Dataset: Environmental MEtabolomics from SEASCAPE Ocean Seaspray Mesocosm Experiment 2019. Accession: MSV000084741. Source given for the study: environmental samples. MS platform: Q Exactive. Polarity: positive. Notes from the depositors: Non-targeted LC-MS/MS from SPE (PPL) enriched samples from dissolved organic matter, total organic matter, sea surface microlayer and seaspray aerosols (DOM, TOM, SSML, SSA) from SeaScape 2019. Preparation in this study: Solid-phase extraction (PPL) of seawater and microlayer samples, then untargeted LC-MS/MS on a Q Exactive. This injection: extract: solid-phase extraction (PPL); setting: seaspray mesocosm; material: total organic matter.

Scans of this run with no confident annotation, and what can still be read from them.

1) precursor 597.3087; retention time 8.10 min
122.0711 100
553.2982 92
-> Tentatively COC(=O)COCCOCCOCCOCCOCCOCCOCCOCCOCCOCCOCCO (C25H50O14, [M+Na]+). Likely class: Carboxylic acids and derivatives. Another ion of the same compound would help confirm this.

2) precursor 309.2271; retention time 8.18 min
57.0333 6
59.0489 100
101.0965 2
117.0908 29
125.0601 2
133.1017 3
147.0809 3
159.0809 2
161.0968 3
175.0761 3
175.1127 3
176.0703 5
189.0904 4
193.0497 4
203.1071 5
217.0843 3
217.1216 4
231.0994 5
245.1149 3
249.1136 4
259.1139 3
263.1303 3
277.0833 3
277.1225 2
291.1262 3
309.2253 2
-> Tentatively PPG (5), CC(O)COC(C)COC(C)COC(C)COC(C)CO (C15H32O6, [M+H]+). Likely class: Organooxygen compounds. This scan alone may not settle the call.
Ranked candidates for C15H32O6 [M+H]+: 56% PPG (5), CC(O)COC(C)COC(C)COC(C)COC(C)CO; 5% CC(O)COC(C)COCC(C)OCC(C)OCC(C)O; 39% other

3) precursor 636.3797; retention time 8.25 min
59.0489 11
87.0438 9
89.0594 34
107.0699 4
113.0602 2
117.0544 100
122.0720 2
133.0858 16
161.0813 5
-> [M+NH4]+ of C27H54O15, probably COC(=O)COCCOCCOCCOCCOCCOCCOCCOCCOCCOCCOCCOCCO. Likely class: Carboxylic acids and derivatives.
Ranked candidates for C27H54O15 [M+NH4]+: 74% COC(=O)COCCOCCOCCOCCOCCOCCOCCOCCOCCOCCOCCOCCO; 6% O=C(O)CCOCCOCCOCCOCCOCCOCCOCCOCCOCCOCCOCCOCCO; 20% other
